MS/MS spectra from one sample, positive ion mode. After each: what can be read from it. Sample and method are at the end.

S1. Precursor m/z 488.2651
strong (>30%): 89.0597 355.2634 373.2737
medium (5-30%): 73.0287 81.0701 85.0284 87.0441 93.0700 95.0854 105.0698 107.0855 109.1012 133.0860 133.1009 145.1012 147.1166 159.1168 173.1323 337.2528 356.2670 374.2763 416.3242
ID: Fragments with one fitting formula: 173.1323 C13H17+, 159.1168 C12H15+, 147.1166 C11H15+, 145.1012 C11H13+, 109.1012 C8H13+, 107.0855 C8H11+, 105.0698 C8H9+, 95.0854 C7H11+, 93.0700 C7H9+, 89.0597 C4H9O2+, 87.0441 C4H7O2+, 85.0284 C4H5O2+, 81.0701 C6H9+, 73.0287 C3H5O2+. Possible markers: 89.0597 (polyethylene glycol unit). Formula candidates: C27H38NO7+, score 0.25. tR 269 s.

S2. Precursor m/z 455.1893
strong (>30%): 133.1011 275.1252 [C14H20NaO4+] 335.1461 [C16H24NaO6+] 395.1675 [C18H28NaO8+] 455.1882 [C20H32NaO10+ precursor]
medium (5-30%): 89.0598 [C4H9O2+] 93.0699 [C7H9+] 95.0855 [C7H11+] 105.0700 [C8H9+] 119.0855 [C9H11+] 131.0855 [C10H11+] 147.1167 [C11H15+] 175.1117 [C12H15O+] 193.1222 [C12H17O2+] 215.1043 [C12H16NaO2+] 383.2940
weak (<5%): 81.0699 [C6H9+] 91.0542 [C7H7+] 107.0856 [C8H11+] 121.1012 [C9H13+] 157.1013 [C12H13+] 396.1706
ID: Ion C20H32NaO10+, likely [M+Na]+ of C20H32O10; structure open. (p = 0.78). tR 271 s.
Possible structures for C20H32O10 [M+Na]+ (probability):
- 5,6,7,8-tetraacetyloxydodecanoic acid, CCCCC(OC(C)=O)C(OC(C)=O)C(OC(C)=O)C(CCCC(=O)O)OC(C)=O: 20%
- other: 80%

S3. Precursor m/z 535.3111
strong (>30%): 535.3079 [C24H48NaO11+ precursor]
medium (5-30%): 89.0597 [C4H9O2+] 359.2555
weak (<5%): 73.0286 [C3H5O2+] 81.0700 [C6H9+] 87.0442 [C4H7O2+] 91.0544 [C7H7+] 93.0699 [C7H9+] 95.0856 [C7H11+] 107.0855 [C8H11+] 119.0850 [C9H11+] 133.0860 157.1014 [C12H13+] 159.1172 [C12H15+] 171.1168 [C13H15+] 199.0214 217.0316 [C6H10NaO7+] 360.2594 400.3303 419.2263 [C18H36NaO9+] 433.2544 451.2675
ID: Best ion formula, uncertain: C24H48NaO11+. Another ion of the same compound would help confirm this. (p = 0.55). tR 270 s.

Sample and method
Organism: Homo sapiens
Instrument: Q Exactive
Study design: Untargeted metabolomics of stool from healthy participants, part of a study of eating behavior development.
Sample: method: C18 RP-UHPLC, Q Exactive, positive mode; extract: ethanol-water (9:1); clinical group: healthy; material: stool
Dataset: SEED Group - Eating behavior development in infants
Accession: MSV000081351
